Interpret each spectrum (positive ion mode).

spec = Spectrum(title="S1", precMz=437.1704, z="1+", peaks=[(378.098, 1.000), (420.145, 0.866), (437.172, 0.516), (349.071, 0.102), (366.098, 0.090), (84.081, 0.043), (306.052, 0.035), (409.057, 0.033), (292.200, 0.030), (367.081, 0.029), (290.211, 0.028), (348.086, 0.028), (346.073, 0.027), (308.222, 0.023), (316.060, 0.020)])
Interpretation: Ranked ion formulas (unconfirmed): C16H29N4O8S+ (score 0.54, explains 81%). Under C16H29N4O8S+: peaks explained: 420.145 C16H26N3O8S+, 378.098 C13H20N3O8S+, 366.098 C12H20N3O8S+, 349.071 C12H17N2O8S+, 84.081 C5H10N+. Neutral losses: NH3 to 420.145, C3H9N to 378.098. RT = 4.9 min

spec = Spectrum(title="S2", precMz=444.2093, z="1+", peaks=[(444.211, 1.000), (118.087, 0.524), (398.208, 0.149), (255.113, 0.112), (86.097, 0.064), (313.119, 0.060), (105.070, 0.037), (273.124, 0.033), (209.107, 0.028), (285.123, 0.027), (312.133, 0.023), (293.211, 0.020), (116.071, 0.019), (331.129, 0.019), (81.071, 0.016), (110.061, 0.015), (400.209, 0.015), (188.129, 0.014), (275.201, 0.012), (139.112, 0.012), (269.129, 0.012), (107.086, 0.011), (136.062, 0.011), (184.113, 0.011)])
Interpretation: By mass alone: 118.087 C5H12NO2+, 105.070 C8H9+, 86.097 C5H12N+. RT = 4.9 min

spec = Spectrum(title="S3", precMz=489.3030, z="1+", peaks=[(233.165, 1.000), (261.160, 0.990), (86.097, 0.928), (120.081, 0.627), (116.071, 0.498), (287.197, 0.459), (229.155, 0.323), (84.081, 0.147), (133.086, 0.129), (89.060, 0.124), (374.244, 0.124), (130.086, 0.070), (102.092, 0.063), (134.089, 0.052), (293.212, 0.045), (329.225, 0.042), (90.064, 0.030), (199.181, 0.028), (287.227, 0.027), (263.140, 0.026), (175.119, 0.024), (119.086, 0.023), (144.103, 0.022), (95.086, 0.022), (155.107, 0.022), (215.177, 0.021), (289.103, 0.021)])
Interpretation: By mass alone: 133.086 C6H13O3+, 120.081 C8H10N+, 116.071 C5H10NO2+, 102.092 C5H12NO+, 89.060 C4H9O2+, 86.097 C5H12N+, 84.081 C5H10N+. RT = 5.0 min

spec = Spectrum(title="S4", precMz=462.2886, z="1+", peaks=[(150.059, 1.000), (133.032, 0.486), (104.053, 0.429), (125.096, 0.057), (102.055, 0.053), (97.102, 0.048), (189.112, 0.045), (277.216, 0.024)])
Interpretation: Best ion formula, uncertain: C23H44NO6S+. RT = 5.0 min.
Peak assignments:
  97.102 C7H13+
  102.055 C4H8NO2+
  104.053 C4H10NS+
  125.096 C8H13O+
  133.032 C5H9O2S+
  150.059 C5H12NO2S+
  189.112 C9H17O4+

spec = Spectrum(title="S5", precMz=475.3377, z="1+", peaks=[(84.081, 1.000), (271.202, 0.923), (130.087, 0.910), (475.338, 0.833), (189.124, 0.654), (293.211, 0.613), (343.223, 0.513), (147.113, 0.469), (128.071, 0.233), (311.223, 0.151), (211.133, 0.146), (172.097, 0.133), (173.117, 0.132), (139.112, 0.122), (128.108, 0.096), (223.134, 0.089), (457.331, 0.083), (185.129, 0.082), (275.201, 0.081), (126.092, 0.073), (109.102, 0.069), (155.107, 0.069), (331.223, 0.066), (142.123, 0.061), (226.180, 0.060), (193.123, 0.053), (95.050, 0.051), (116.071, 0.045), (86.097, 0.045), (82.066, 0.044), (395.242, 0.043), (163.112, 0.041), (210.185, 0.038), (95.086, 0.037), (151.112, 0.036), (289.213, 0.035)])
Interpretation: Best ion formula, uncertain: C24H47N2O7+. RT = 5.0 min.
Peak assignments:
  82.066 C5H8N+
  84.081 C5H10N+
  86.097 C5H12N+
  95.050 C6H7O+
  109.102 C8H13+
  116.071 C5H10NO2+
  126.092 C7H12NO+
  128.071 C6H10NO2+
  128.108 C7H14NO+
  130.087 C6H12NO2+
  139.112 C9H15O+
  142.123 C8H16NO+
  147.113 C6H15N2O2+
  155.107 C9H15O2+
  163.112 C11H15O+
  172.097 C8H14NO3+
  173.117 C9H17O3+
  185.129 C9H17N2O2+
  189.124 C8H17N2O3+
  193.123 C12H17O2+
  211.133 C12H19O3+
  223.134 C13H19O3+
  226.180 C13H24NO2+
  271.202 C14H27N2O3+
  311.223 C18H31O4+ (loss of C6H16N2O3)
  331.223 C16H31N2O5+ (loss of C8H16O2)
  343.223 C17H31N2O5+ (loss of C7H16O2)
  457.331 C24H45N2O6+ (loss of H2O)
  475.338 precursor

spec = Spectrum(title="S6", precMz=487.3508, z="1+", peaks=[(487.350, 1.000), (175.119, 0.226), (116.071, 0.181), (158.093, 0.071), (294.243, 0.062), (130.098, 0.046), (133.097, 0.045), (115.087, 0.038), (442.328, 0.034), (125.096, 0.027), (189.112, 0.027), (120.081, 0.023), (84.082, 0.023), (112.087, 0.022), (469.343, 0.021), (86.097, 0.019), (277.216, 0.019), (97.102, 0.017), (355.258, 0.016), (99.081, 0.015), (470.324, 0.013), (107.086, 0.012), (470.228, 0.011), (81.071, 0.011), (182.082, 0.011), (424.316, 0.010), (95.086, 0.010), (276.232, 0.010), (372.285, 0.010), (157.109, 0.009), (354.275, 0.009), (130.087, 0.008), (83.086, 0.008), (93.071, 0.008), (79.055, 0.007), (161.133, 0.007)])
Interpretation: Ranked ion formulas (unconfirmed): C24H47N4O6+ (score 0.67, explains 93%). The first would be C24H46N4O6 as [M+H]+. Under C24H47N4O6+: peaks explained: 470.324 C24H44N3O6+, 442.328 C23H44N3O5+, 424.316 C23H42N3O4+, 372.285 C19H38N3O4+, 294.243 C18H32NO2+, 189.112 C9H17O4+, 182.082 C9H12NO3+, 175.119 C6H15N4O2+, 158.093 C6H12N3O2+, 157.109 C6H13N4O+, 133.097 C5H13N2O2+, 130.098 C5H12N3O+, 125.096 C8H13O+, 120.081 C8H10N+, 116.071 C5H10NO2+, 115.087 C5H11N2O+, 112.087 C5H10N3+, 107.086 C8H11+, 99.081 C6H11O+, 97.102 C7H13+, 95.086 C7H11+, 86.097 C5H12N+, 84.082 C5H10N+, 81.071 C6H9+. RT = 5.1 min

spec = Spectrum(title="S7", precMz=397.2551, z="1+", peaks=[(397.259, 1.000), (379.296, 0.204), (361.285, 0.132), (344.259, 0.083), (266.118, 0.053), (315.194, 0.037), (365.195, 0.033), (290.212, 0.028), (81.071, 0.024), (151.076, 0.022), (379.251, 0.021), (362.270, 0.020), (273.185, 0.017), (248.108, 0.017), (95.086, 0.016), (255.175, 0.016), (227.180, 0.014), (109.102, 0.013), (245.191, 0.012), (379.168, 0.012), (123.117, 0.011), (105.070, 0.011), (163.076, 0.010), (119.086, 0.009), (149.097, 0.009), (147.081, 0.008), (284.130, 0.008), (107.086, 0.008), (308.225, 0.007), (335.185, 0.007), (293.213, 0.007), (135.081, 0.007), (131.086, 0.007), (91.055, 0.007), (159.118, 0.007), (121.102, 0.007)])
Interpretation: By mass alone: 123.117 C9H15+, 109.102 C8H13+, 105.070 C8H9+, 95.086 C7H11+, 81.071 C6H9+. RT = 5.1 min

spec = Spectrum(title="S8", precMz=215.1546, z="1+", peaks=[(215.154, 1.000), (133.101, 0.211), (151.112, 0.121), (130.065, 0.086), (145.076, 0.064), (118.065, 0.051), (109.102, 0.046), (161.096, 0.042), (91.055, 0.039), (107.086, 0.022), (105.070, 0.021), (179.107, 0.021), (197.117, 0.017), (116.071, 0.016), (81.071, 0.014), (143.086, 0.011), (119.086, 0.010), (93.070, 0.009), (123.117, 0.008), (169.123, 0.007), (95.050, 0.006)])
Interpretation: Best ion formula, uncertain: C14H19N2+. RT = 5.1 min.
Peak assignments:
  81.071 C6H9+ (loss of C8H10N2)
  91.055 C7H7+ (loss of C7H12N2)
  93.070 C7H9+ (loss of C7H10N2)
  105.070 C8H9+ (loss of C6H10N2)
  107.086 C8H11+ (loss of C6H8N2)
  109.102 C8H13+ (loss of C6H6N2)
  118.065 C8H8N+ (loss of C6H11N)
  119.086 C9H11+ (loss of C5H8N2)
  130.065 C9H8N+ (loss of C5H11N)
  133.101 C10H13+ (loss of C4H6N2)
  143.086 C11H11+ (loss of C3H8N2)
  145.076 C9H9N2+ (loss of C5H10)
  215.154 precursor

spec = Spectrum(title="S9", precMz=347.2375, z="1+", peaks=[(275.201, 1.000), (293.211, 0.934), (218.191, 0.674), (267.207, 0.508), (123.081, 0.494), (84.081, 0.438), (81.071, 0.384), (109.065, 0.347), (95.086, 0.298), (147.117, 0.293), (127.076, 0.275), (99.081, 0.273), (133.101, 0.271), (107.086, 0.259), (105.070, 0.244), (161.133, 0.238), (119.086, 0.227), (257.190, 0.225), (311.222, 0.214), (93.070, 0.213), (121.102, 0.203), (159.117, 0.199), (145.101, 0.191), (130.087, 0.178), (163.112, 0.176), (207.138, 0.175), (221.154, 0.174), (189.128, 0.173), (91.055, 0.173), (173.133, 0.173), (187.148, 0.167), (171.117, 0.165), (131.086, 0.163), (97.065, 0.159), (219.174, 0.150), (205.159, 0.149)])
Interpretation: By mass alone: 173.133 C13H17+, 171.117 C13H15+, 161.133 C12H17+, 159.117 C12H15+, 147.117 C11H15+, 145.101 C11H13+, 133.101 C10H13+, 131.086 C10H11+, 127.076 C7H11O2+, 123.081 C8H11O+, 121.102 C9H13+, 119.086 C9H11+, 109.065 C7H9O+, 107.086 C8H11+, 105.070 C8H9+, 99.081 C6H11O+, 97.065 C6H9O+, 95.086 C7H11+, 93.070 C7H9+, 91.055 C7H7+, 84.081 C5H10N+, 81.071 C6H9+. RT = 5.1 min

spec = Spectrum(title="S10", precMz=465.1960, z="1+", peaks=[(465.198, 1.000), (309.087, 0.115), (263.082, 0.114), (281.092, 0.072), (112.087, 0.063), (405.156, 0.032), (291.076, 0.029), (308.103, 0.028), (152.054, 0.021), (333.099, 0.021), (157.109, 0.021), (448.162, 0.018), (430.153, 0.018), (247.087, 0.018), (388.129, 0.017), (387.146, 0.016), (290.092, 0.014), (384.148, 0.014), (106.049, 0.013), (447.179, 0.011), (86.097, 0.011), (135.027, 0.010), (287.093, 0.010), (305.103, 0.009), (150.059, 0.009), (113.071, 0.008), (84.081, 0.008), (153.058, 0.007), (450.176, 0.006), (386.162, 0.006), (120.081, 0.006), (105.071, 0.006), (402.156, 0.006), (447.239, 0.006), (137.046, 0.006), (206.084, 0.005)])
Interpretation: By mass alone: 157.109 C6H13N4O+, 120.081 C8H10N+, 113.071 C5H9N2O+, 105.071 C8H9+, 86.097 C5H12N+, 84.081 C5H10N+. RT = 5.1 min

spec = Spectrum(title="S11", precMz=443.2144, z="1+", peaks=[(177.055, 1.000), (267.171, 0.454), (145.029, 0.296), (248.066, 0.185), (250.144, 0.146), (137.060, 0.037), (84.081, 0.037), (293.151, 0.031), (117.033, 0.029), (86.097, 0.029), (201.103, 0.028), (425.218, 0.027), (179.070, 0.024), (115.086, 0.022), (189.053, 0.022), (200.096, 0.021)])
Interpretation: Ranked ion formulas (unconfirmed): C19H31N4O8+ (score 0.13, explains 94%). RT = 5.1 min

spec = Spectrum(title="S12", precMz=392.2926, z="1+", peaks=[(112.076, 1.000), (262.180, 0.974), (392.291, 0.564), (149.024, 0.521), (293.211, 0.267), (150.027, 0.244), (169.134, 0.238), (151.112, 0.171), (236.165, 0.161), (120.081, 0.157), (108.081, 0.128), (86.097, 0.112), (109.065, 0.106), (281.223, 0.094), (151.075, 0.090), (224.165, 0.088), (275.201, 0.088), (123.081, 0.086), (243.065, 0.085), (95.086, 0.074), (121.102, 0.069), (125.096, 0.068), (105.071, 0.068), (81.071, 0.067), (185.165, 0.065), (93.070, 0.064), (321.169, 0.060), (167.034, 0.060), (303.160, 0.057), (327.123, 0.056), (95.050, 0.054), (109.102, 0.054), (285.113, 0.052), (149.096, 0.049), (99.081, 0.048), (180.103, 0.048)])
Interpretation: By mass alone: 125.096 C8H13O+, 121.102 C9H13+, 120.081 C8H10N+, 112.076 C6H10NO+, 109.102 C8H13+, 109.065 C7H9O+, 108.081 C7H10N+, 105.071 C8H9+, 95.086 C7H11+, 95.050 C6H7O+, 93.070 C7H9+, 86.097 C5H12N+, 81.071 C6H9+. RT = 5.1 min

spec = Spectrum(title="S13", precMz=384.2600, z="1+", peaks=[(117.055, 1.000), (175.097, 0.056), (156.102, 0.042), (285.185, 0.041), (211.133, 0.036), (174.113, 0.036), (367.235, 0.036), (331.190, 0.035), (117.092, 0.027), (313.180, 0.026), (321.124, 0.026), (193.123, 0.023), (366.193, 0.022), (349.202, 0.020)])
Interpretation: Best ion formula, uncertain: C17H38NO8+. RT = 5.1 min.
Peak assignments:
  117.055 C5H9O3+
  156.102 C8H14NO2+
  175.097 C8H15O4+
Possible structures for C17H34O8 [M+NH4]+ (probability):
  0.19 CC(C)(C)OC(=O)CCOCCOCCOCCOCCOCCO
  0.81 not listed

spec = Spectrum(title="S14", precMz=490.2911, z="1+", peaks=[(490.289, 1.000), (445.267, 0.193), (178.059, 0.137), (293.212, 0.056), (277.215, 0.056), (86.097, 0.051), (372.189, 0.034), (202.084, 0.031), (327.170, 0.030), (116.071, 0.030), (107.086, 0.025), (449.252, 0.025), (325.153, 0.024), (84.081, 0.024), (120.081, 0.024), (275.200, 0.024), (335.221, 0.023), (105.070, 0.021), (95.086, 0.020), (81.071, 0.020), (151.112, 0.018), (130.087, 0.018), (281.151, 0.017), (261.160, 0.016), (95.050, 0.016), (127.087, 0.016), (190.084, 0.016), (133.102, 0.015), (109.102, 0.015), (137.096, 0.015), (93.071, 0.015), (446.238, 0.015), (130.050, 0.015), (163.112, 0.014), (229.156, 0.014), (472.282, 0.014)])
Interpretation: Best ion formula, uncertain: C24H41N3NaO6+. This ion alone may not settle the call. RT = 5.1 min.
Peak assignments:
  81.071 C6H9+
  84.081 C5H10N+
  86.097 C5H12N+
  93.071 C7H9+
  95.050 C6H7O+
  95.086 C7H11+
  105.070 C8H9+
  107.086 C8H11+
  109.102 C8H13+
  116.071 C5H10NO2+
  120.081 C8H10N+
  127.087 C6H11N2O+
  130.050 C5H8NO3+
  130.087 C6H12NO2+
  133.102 C10H13+
  137.096 C9H13O+
  151.112 C10H15O+
  163.112 C11H15O+
  178.059 C6H9N3NaO2+
  190.084 C9H13NNaO2+
  202.084 C10H13NNaO2+
  261.160 C15H21N2O2+
  277.215 C16H30NaO2+
  293.212 C18H29O3+ (loss of C6H12N3NaO3)
  325.153 C16H23NO6+•
  327.170 C17H24N2NaO3+ (loss of C7H17NO3)
  335.221 C18H32NaO4+ (loss of C6H9N3O2)
  372.189 C18H27N3NaO4+ (loss of C6H14O2)
  445.267 C23H38N2NaO5+ (loss of CH3NO)
  449.252 C21H36N3NaO6+•
  472.282 C24H39N3NaO5+ (loss of H2O)
  490.289 precursor

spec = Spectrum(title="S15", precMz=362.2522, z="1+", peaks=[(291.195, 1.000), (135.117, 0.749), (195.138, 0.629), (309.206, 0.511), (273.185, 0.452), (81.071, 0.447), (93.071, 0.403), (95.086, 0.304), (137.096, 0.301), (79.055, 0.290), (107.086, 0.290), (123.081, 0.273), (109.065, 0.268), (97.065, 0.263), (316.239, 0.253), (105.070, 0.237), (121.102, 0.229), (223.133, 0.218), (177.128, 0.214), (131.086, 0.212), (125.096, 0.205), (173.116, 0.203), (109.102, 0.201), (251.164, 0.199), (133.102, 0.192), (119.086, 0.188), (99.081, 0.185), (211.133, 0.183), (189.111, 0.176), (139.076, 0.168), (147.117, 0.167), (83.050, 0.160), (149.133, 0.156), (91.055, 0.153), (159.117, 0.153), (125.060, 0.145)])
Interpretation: [M+NH4]+ of C18H32O6; a weak lead is delta14-9-PhytoF, CCC(O)C=CC(O)C1CC(O)C(CCCCCCCC(=O)O)O1 or something close to it. RT = 5.2 min.
Peak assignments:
  79.055 C6H7+
  81.071 C6H9+
  83.050 C5H7O+
  91.055 C7H7+
  93.071 C7H9+
  95.086 C7H11+
  97.065 C6H9O+
  99.081 C6H11O+
  105.070 C8H9+
  107.086 C8H11+
  109.065 C7H9O+
  109.102 C8H13+
  119.086 C9H11+
  121.102 C9H13+
  123.081 C8H11O+
  125.060 C7H9O2+
  125.096 C8H13O+
  131.086 C10H11+
  133.102 C10H13+
  135.117 C10H15+
  137.096 C9H13O+
  139.076 C8H11O2+
  147.117 C11H15+
  149.133 C11H17+
  159.117 C12H15+
  177.128 C12H17O+ (loss of C6H19NO5)
  195.138 C12H19O2+ (loss of C6H17NO4)
  251.164 C15H23O3+ (loss of C3H13NO3)
  273.185 C18H25O2+ (loss of H11NO4)
  291.195 C18H27O3+ (loss of H9NO3)
  309.206 C18H29O4+ (loss of 2 H2O + NH3)
Possible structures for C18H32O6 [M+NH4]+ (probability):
  0.05 delta10-13-PhytoF, CCC1OC(C(O)C=CC(O)CCCCCCCC(=O)O)CC1O
  0.04 delta14-9-PhytoF, CCC(O)C=CC(O)C1CC(O)C(CCCCCCCC(=O)O)O1
  0.04 FA 18:2+4O, CCC(O)C1CC(O)C(C=CC(O)CCCCCCCC(=O)O)O1
  0.04 delta14-10-PhytoF, CCC(O)C=CC1OC(C(O)CCCCCCCC(=O)O)CC1O
  0.83 not listed

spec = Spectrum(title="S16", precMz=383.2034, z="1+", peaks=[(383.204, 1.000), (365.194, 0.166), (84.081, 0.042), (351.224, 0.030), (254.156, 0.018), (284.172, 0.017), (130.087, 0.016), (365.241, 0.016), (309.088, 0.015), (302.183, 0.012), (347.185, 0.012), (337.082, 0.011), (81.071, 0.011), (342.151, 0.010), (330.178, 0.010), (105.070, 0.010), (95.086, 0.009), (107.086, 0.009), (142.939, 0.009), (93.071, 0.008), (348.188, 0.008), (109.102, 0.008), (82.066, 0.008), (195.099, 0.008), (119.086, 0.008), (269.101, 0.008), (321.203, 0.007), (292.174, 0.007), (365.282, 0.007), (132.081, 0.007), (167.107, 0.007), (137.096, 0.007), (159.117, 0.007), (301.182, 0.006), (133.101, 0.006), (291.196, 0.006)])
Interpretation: Ranked ion formulas (unconfirmed): C15H31N2O9+ (score 0.44, explains 60%). Neutral losses: H2O to 365.194. By mass alone: 130.087 C6H12NO2+, 107.086 C8H11+, 105.070 C8H9+, 95.086 C7H11+, 93.071 C7H9+, 84.081 C5H10N+, 81.071 C6H9+. RT = 5.2 min

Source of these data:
Organism or sample type: Mus musculus
MS platform: Q Exactive
Study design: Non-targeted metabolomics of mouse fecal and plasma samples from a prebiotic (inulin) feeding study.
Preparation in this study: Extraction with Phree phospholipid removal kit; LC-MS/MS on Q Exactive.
Material: feces
Treatment: inulin prebiotic
Extract: Phree phospholipid removal kit
Title: Plasma and Fecal Samples
Tags: metabolomics, plasma
